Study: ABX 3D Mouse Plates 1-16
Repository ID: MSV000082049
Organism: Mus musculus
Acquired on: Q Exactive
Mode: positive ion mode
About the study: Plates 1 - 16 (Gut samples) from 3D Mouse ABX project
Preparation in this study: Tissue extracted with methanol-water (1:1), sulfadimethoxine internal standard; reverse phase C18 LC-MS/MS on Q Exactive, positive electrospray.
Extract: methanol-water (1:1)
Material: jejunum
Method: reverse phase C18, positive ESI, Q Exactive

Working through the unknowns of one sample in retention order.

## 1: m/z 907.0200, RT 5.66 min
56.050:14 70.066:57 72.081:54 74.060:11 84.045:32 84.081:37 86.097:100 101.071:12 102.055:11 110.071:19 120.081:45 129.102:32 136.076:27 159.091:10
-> Low-mass fragments fit 159.091 C10H11N2+, 136.076 C8H10NO+, 129.102 C6H13N2O+, 120.081 C8H10N+, 110.071 C5H8N3+, 102.055 C4H8NO2+, 101.071 C4H9N2O+, 86.097 C5H12N+, 84.081 C5H10N+, 84.045 C4H6NO+, 74.060 C3H8NO+, 72.081 C4H10N+, 70.066 C4H8N+, 56.050 C3H6N+. Commonly read as 136.076 (tyrosine immonium), 120.081 (phenylalanine immonium), 110.071 (histidine immonium), though other structures fit.

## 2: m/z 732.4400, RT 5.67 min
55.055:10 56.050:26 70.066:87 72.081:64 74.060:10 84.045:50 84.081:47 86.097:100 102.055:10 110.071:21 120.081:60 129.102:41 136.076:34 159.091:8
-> Low-mass fragments fit 159.091 C10H11N2+, 136.076 C8H10NO+, 129.102 C6H13N2O+, 120.081 C8H10N+, 110.071 C5H8N3+, 102.055 C4H8NO2+, 86.097 C5H12N+, 84.081 C5H10N+, 84.045 C4H6NO+, 74.060 C3H8NO+, 72.081 C4H10N+, 70.066 C4H8N+, 56.050 C3H6N+, 55.055 C4H7+. Commonly read as 136.076 (tyrosine immonium), 120.081 (phenylalanine immonium), 110.071 (histidine immonium), though other structures fit.

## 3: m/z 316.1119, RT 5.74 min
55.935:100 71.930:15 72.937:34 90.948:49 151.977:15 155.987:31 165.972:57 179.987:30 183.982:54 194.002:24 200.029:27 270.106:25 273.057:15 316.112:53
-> Losses from the precursor: CH2O2 to 270.106.

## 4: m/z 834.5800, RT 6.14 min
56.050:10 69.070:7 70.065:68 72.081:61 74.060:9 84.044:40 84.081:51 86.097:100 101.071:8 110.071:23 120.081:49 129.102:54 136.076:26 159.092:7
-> Low-mass fragments fit 159.092 C10H11N2+, 136.076 C8H10NO+, 129.102 C6H13N2O+, 120.081 C8H10N+, 110.071 C5H8N3+, 101.071 C4H9N2O+, 86.097 C5H12N+, 84.081 C5H10N+, 84.044 C4H6NO+, 74.060 C3H8NO+, 72.081 C4H10N+, 70.065 C4H8N+, 69.070 C5H9+, 56.050 C3H6N+. Commonly read as 136.076 (tyrosine immonium), 120.081 (phenylalanine immonium), 110.071 (histidine immonium), though other structures fit.

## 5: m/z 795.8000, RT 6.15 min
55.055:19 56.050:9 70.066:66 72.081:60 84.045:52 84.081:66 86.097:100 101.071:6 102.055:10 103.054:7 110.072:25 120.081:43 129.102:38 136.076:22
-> Low-mass fragments fit 136.076 C8H10NO+, 129.102 C6H13N2O+, 120.081 C8H10N+, 110.072 C5H8N3+, 103.054 C8H7+, 102.055 C4H8NO2+, 101.071 C4H9N2O+, 86.097 C5H12N+, 84.081 C5H10N+, 84.045 C4H6NO+, 72.081 C4H10N+, 70.066 C4H8N+, 56.050 C3H6N+, 55.055 C4H7+. Commonly read as 136.076 (tyrosine immonium), 120.081 (phenylalanine immonium), 110.072 (histidine immonium), though other structures fit.

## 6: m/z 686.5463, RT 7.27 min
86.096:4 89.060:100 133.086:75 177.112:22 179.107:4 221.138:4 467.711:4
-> Low-mass fragments fit 133.086 C6H13O3+, 89.060 C4H9O2+. Commonly read as 133.086 (polyethylene glycol unit), 89.060 (polyethylene glycol unit), though other structures fit.

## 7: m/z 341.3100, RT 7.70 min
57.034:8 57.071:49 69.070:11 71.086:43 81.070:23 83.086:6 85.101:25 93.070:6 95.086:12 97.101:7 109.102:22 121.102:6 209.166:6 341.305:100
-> Low-mass fragments fit 121.102 C9H13+, 109.102 C8H13+, 97.101 C7H13+, 95.086 C7H11+, 93.070 C7H9+, 85.101 C6H13+, 83.086 C6H11+, 81.070 C6H9+, 71.086 C5H11+, 69.070 C5H9+, 57.071 C4H9+, 57.034 C3H5O+.

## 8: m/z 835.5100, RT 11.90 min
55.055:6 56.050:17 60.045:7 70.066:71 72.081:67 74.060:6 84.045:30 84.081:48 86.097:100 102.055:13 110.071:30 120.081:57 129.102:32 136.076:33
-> Low-mass fragments fit 136.076 C8H10NO+, 129.102 C6H13N2O+, 120.081 C8H10N+, 110.071 C5H8N3+, 102.055 C4H8NO2+, 86.097 C5H12N+, 84.081 C5H10N+, 84.045 C4H6NO+, 74.060 C3H8NO+, 72.081 C4H10N+, 70.066 C4H8N+, 60.045 C2H6NO+, 56.050 C3H6N+, 55.055 C4H7+. Commonly read as 136.076 (tyrosine immonium), 120.081 (phenylalanine immonium), 110.071 (histidine immonium), though other structures fit.
